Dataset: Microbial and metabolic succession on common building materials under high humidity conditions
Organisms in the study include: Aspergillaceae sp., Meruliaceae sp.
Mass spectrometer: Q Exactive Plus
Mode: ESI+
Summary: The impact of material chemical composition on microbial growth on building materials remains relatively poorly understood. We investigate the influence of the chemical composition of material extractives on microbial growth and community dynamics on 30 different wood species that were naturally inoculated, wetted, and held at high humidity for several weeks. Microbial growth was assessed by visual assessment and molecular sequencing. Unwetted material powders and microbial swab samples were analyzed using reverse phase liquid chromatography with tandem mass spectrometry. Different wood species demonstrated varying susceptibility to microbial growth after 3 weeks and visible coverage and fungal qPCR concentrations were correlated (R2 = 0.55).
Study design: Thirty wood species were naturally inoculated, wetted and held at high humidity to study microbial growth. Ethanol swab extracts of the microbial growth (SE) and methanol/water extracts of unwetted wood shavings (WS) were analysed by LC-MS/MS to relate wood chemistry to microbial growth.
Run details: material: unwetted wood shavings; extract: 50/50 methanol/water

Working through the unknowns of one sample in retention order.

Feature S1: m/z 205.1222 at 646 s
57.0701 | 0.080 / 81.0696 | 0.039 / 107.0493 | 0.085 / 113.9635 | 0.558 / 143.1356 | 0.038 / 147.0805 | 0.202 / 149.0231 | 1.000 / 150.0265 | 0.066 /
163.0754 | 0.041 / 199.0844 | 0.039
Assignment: Tentative composition C13H17O2+. The call may need more than this one scan. Some main peaks are unassigned, so the spectrum may be mixed.

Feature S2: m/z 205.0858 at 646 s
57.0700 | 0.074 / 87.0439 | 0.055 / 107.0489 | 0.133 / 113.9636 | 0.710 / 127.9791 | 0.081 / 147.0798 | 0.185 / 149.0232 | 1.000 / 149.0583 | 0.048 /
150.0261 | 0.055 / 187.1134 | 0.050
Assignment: Tentatively Monobutyl phthalate, CCCCOC(=O)c1ccccc1C(=O)O (C12H14O4, [M+H-H2O]+).
Candidates for C12H14O4 [M+H-H2O]+, with the chance of each: 0.70 Monobutyl phthalate, CCCCOC(=O)c1ccccc1C(=O)O | 0.30 not listed
Peak formulas, by exact mass: 57.0700 C4H9+ loss of C8H4O3 | 87.0439 C4H7O2+ loss of C8H6O | 107.0489 C7H7O+ loss of C5H6O2 | 147.0798 C10H11O+ loss of C2H2O2 | 149.0232 C8H5O3+ loss of C4H8

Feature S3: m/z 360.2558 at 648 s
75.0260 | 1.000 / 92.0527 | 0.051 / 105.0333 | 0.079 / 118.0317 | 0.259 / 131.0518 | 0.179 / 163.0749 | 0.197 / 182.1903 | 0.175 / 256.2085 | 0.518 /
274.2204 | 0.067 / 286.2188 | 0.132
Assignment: Candidate ion formulas, none certain: C19H38NO3S+ (94% of fragment height). If right, neutral C19H37NO3S, [M+H]+. Under C19H38NO3S+: main product ions: 286.2188 C16H32NOS+, 274.2204 C15H32NOS+, 256.2085 C15H30NS+, 182.1903 C12H24N+, 163.0749 C10H11O2+, 131.0518 C6H11OS+, 118.0317 C4H8NOS+, 105.0333 C7H5O+, 92.0527 C3H10NS+, 75.0260 C3H7S+.

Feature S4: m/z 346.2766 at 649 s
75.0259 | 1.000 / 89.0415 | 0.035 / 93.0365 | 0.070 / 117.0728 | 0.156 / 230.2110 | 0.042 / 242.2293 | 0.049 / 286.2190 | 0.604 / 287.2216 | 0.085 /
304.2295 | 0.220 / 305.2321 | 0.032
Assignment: Candidate ion formulas, none certain: C19H40NO2S+ (79% of fragment height). If right, neutral C19H39NO2S, [M+H]+. Under C19H40NO2S+: main product ions: 304.2295 C16H34NO2S+, 286.2190 C16H32NOS+, 230.2110 C13H28NO2+, 117.0728 C6H13S+, 93.0365 C3H9OS+, 75.0259 C3H7S+. Precursor loses C3H6 to 304.2295.

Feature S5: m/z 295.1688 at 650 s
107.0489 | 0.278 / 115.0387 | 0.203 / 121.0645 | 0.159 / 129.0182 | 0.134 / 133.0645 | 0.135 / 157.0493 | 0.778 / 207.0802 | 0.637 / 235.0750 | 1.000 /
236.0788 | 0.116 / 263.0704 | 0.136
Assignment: Tentative composition C20H23O2+. Another ion of the same compound would help confirm this. Some main peaks are unassigned, so the spectrum may be mixed.

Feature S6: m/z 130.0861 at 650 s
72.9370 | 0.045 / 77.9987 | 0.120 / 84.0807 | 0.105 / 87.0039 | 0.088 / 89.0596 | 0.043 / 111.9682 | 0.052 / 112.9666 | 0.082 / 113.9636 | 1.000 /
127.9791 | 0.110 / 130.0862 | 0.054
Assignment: Ion C6H12NO2+, likely [M+H]+ of C6H11NO2; structure open. Some main peaks are unassigned, so the spectrum may be mixed.

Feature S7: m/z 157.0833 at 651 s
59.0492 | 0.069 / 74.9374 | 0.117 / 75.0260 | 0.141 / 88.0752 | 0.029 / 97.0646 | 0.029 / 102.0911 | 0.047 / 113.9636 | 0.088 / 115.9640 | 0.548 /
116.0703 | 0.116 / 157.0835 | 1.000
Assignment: The ion is C6H14NaO3+. Another ion of the same compound would help confirm this.

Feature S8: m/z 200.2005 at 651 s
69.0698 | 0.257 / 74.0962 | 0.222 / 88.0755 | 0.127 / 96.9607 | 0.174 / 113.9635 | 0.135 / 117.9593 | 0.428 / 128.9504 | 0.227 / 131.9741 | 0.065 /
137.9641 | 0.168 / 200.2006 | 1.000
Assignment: Ion C12H26NO+, likely [M+H]+ of C12H25NO; structure open.

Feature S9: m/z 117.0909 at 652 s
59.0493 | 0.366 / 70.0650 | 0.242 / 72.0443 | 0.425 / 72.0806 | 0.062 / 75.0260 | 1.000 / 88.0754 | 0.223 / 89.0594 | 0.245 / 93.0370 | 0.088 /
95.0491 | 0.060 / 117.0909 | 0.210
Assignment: Precursor loses C2H4 to 89.0594. By mass alone: 89.0594 C4H9O2+, 88.0754 C4H10NO+, 72.0806 C4H10N+, 72.0443 C3H6NO+, 70.0650 C4H8N+, 59.0493 C3H7O+. Commonly read as 89.0594 (polyethylene glycol unit), 70.0650 (proline immonium), though other structures fit.

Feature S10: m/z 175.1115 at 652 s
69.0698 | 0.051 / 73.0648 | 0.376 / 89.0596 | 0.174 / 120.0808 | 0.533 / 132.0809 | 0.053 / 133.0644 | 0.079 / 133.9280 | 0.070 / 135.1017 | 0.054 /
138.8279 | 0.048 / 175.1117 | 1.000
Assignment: Precursor loses C3H6 to 133.0644. By mass alone: 132.0809 C9H10N+, 120.0808 C8H10N+, 69.0698 C5H9+. Commonly read as 120.0808 (phenylalanine immonium), though other structures fit.

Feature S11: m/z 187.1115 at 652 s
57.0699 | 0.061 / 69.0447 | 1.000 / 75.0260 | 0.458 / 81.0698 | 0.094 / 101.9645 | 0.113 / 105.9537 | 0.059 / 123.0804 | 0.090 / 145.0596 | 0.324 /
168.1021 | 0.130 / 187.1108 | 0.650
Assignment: Tentative composition C13H15O+. Possibly formed in the source. Some main peaks are unassigned, so the spectrum may be mixed.

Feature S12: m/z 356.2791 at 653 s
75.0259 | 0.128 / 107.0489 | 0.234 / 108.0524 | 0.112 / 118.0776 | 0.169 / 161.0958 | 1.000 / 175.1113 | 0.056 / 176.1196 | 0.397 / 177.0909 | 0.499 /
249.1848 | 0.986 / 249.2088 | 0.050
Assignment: Tentatively 1,4-bis(2-tert-butylperoxypropan-2-yl)benzene, CC(C)(C)OOC(C)(C)c1ccc(C(C)(C)OOC(C)(C)C)cc1 (C20H34O4, [M+NH4]+).
Candidates for C20H34O4 [M+NH4]+, with the chance of each: 0.56 1,4-bis(2-tert-butylperoxypropan-2-yl)benzene, CC(C)(C)OOC(C)(C)c1ccc(C(C)(C)OOC(C)(C)C)cc1 | 0.44 not listed
Peak formulas, by exact mass: 107.0489 C7H7O+ | 118.0776 C9H10+• | 161.0958 C11H13O+ loss of C9H25NO3 | 175.1113 C12H15O+ loss of C8H23NO3 | 176.1196 C12H16O+• | 177.0909 C11H13O2+ loss of C9H25NO2

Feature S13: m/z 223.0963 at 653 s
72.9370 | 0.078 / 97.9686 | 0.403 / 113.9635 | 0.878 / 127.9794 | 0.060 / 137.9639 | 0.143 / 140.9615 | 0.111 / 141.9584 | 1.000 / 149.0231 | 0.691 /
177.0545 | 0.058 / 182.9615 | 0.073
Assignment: The ion is C12H15O4+. Another ion of the same compound would help confirm this. Some main peaks are unassigned, so the spectrum may be mixed.

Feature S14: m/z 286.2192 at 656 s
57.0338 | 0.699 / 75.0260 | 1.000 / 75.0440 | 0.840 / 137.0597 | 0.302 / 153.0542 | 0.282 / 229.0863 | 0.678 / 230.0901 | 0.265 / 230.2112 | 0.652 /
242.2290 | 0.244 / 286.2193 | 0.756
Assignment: Precursor loses CO2 to 242.2290. By mass alone: 75.0440 C3H7O2+, 57.0338 C3H5O+.

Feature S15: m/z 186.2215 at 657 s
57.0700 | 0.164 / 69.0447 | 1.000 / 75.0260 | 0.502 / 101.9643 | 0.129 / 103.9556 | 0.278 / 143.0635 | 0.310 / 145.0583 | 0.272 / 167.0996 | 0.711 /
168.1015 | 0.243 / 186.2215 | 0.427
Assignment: Tentative composition C12H28N+. The call may need more than this one scan. Some main peaks are unassigned, so the spectrum may be mixed.
